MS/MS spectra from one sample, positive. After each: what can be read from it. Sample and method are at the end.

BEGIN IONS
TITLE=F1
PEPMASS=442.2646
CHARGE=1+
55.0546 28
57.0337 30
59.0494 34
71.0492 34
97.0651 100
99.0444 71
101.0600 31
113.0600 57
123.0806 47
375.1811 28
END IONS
C19H40NO10+; most likely C19H36O10 as [M+NH4]+. No structure assigned. Confidence 0.83. Observed at 7.6 min.
Peak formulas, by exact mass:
  m/z 113.0600 C6H9O2+
  m/z 101.0600 C5H9O2+
  m/z 99.0444 C5H7O2+
  m/z 97.0651 C6H9O+
  m/z 71.0492 C4H7O+
  m/z 59.0494 C3H7O+
  m/z 57.0337 C3H5O+
  m/z 55.0546 C4H7+

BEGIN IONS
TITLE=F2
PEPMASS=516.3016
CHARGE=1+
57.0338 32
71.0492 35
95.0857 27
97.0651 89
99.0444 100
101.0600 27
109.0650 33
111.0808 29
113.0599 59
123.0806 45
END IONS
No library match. Formula candidates: C22H46NO12+ 0.21; C26H48NO5P2+ 0.08. By mass alone: 113.0599 C6H9O2+, 111.0808 C7H11O+, 109.0650 C7H9O+, 101.0600 C5H9O2+, 99.0444 C5H7O2+, 97.0651 C6H9O+, 95.0857 C7H11+, 71.0492 C4H7O+, 57.0338 C3H5O+. Observed at 7.8 min.

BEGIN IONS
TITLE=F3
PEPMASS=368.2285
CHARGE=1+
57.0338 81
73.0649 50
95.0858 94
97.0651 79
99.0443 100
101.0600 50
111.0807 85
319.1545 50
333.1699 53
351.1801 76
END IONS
Ion formula probably C16H34NO8+. Confidence 0.53. Observed at 7.6 min.
Peak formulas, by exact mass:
  m/z 111.0807 C7H11O+
  m/z 101.0600 C5H9O2+
  m/z 99.0443 C5H7O2+
  m/z 97.0651 C6H9O+
  m/z 95.0858 C7H11+
  m/z 73.0649 C4H9O+
  m/z 57.0338 C3H5O+

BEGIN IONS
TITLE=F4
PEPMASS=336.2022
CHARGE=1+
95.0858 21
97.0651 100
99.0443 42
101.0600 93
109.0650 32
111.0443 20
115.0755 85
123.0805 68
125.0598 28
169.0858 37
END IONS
C15H30NO7+; most likely C15H26O7 as [M+NH4]+. No structure assigned. Confidence 0.89. Observed at 7.4 min.
Peak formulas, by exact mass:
  m/z 169.0858 C9H13O3+ (loss of C6H17NO4)
  m/z 125.0598 C7H9O2+
  m/z 115.0755 C6H11O2+
  m/z 111.0443 C6H7O2+
  m/z 109.0650 C7H9O+
  m/z 101.0600 C5H9O2+
  m/z 99.0443 C5H7O2+
  m/z 97.0651 C6H9O+
  m/z 95.0858 C7H11+

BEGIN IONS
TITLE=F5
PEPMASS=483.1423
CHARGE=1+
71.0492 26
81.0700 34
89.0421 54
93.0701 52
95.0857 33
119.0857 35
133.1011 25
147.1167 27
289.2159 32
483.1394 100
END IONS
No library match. Formula: undetermined. By mass alone: 147.1167 C11H15+, 133.1011 C10H13+, 119.0857 C9H11+, 95.0857 C7H11+, 93.0701 C7H9+, 81.0700 C6H9+, 71.0492 C4H7O+. Observed at 7.2 min.

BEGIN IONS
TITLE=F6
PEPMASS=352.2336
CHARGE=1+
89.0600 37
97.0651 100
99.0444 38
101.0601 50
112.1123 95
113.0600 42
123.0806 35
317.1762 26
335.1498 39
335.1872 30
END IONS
Ion formula probably C16H34NO7+. Confidence 0.78. Observed at 6.9 min.
Peak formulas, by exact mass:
  m/z 113.0600 C6H9O2+
  m/z 112.1123 C7H14N+
  m/z 101.0601 C5H9O2+
  m/z 99.0444 C5H7O2+
  m/z 97.0651 C6H9O+
  m/z 89.0600 C4H9O2+

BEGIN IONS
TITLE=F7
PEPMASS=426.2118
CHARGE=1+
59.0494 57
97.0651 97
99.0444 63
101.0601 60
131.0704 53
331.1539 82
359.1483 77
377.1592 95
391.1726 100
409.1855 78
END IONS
C21H32NO8+; most likely C21H28O8 as [M+NH4]+. No structure assigned. Confidence 0.90. Observed at 7.2 min.
Peak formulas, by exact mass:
  m/z 409.1855 C21H29O8+ (loss of NH3)
  m/z 377.1592 C20H25O7+ (loss of CH7NO)
  m/z 359.1483 C20H23O6+ (loss of CH9NO2)
  m/z 331.1539 C19H23O5+ (loss of C2H9NO3)
  m/z 131.0704 C6H11O3+
  m/z 101.0601 C5H9O2+
  m/z 99.0444 C5H7O2+
  m/z 97.0651 C6H9O+
  m/z 59.0494 C3H7O+

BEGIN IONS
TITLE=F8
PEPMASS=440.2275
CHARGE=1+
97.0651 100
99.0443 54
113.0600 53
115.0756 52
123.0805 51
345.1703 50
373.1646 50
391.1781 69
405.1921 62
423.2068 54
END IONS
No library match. Formula: undetermined. By mass alone: 115.0756 C6H11O2+, 113.0600 C6H9O2+, 99.0443 C5H7O2+, 97.0651 C6H9O+. Observed at 7.1 min.

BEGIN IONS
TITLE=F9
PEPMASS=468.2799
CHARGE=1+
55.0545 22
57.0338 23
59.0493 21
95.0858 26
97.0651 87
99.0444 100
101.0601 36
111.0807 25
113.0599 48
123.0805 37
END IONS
Ion formula probably C21H42NO10+. Another ion of the same compound would help confirm this. Confidence 0.79. Observed at 7.7 min.
Peak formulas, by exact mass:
  m/z 113.0599 C6H9O2+
  m/z 111.0807 C7H11O+
  m/z 101.0601 C5H9O2+
  m/z 99.0444 C5H7O2+
  m/z 97.0651 C6H9O+
  m/z 95.0858 C7H11+
  m/z 59.0493 C3H7O+
  m/z 57.0338 C3H5O+
  m/z 55.0545 C4H7+

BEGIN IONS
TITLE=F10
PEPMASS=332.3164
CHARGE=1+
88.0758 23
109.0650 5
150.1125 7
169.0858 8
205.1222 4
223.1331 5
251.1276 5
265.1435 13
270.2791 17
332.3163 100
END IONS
C19H42NO3+; most likely C19H41NO3 as [M+H]+. No structure assigned. Confidence 0.82. Observed at 7.5 min.
Peak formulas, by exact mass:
  m/z 332.3163 precursor
  m/z 270.2791 C17H36NO+ (loss of C2H6O2)
  m/z 150.1125 C6H16NO3+ (loss of C13H26)
  m/z 109.0650 C7H9O+
  m/z 88.0758 C4H10NO+

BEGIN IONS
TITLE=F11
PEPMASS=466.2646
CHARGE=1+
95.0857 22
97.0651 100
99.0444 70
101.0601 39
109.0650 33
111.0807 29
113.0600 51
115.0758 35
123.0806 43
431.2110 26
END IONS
C21H40NO10+; most likely C21H36O10 as [M+NH4]+. No structure assigned. Confidence 0.88. Observed at 7.4 min.
Peak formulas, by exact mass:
  m/z 115.0758 C6H11O2+
  m/z 113.0600 C6H9O2+
  m/z 111.0807 C7H11O+
  m/z 109.0650 C7H9O+
  m/z 101.0601 C5H9O2+
  m/z 99.0444 C5H7O2+
  m/z 97.0651 C6H9O+
  m/z 95.0857 C7H11+

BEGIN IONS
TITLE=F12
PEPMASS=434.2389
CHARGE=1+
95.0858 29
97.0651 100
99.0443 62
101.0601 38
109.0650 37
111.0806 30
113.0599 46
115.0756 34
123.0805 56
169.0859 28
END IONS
Ion formula probably C20H36NO9+. Confidence 0.62. Observed at 7.8 min.
Peak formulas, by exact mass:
  m/z 169.0859 C9H13O3+
  m/z 115.0756 C6H11O2+
  m/z 113.0599 C6H9O2+
  m/z 111.0806 C7H11O+
  m/z 109.0650 C7H9O+
  m/z 101.0601 C5H9O2+
  m/z 99.0443 C5H7O2+
  m/z 97.0651 C6H9O+
  m/z 95.0858 C7H11+

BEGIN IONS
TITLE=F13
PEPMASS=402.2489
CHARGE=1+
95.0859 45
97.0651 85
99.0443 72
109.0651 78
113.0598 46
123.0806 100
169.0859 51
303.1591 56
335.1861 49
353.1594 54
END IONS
Ion formula probably C20H36NO7+. Another ion of the same compound would help confirm this. Confidence 0.79. Observed at 7.6 min.
Peak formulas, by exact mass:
  m/z 335.1861 C19H27O5+ (loss of CH9NO2)
  m/z 303.1591 C18H23O4+ (loss of C2H13NO3)
  m/z 169.0859 C9H13O3+
  m/z 113.0598 C6H9O2+
  m/z 109.0651 C7H9O+
  m/z 99.0443 C5H7O2+
  m/z 97.0651 C6H9O+
  m/z 95.0859 C7H11+

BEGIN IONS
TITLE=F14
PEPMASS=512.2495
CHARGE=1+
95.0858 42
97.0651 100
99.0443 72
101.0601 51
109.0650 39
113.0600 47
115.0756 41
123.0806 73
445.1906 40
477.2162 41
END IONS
C25H38NO10+; most likely C25H34O10 as [M+NH4]+. No structure assigned. Confidence 0.80. Observed at 7.0 min.
Peak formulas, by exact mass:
  m/z 115.0756 C6H11O2+
  m/z 113.0600 C6H9O2+
  m/z 109.0650 C7H9O+
  m/z 101.0601 C5H9O2+
  m/z 99.0443 C5H7O2+
  m/z 97.0651 C6H9O+
  m/z 95.0858 C7H11+

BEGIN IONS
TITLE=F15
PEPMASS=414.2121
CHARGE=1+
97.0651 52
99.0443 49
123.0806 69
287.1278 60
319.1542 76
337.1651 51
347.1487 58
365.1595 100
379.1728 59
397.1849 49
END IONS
Ion formula probably C20H32NO8+. A better scan would help confirm this. Confidence 0.69. Observed at 7.3 min.
Peak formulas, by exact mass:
  m/z 397.1849 C20H29O8+ (loss of NH3)
  m/z 365.1595 C19H25O7+ (loss of CH7NO)
  m/z 347.1487 C19H23O6+ (loss of CH9NO2)
  m/z 337.1651 C18H25O6+ (loss of C2H7NO2)
  m/z 319.1542 C18H23O5+ (loss of C2H9NO3)
  m/z 287.1278 C17H19O4+ (loss of C3H13NO4)
  m/z 99.0443 C5H7O2+
  m/z 97.0651 C6H9O+

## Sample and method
Listed for the study as a whole: environmental samples, Synechococcus
MS platform: Q Exactive
Material: marine DOM extract with 15 ug/mL algae extract added
Method: positive mode, Q Exactive, MS2 DDA
Title: DOM LCMS Interlab Ring Trial - Lab 2
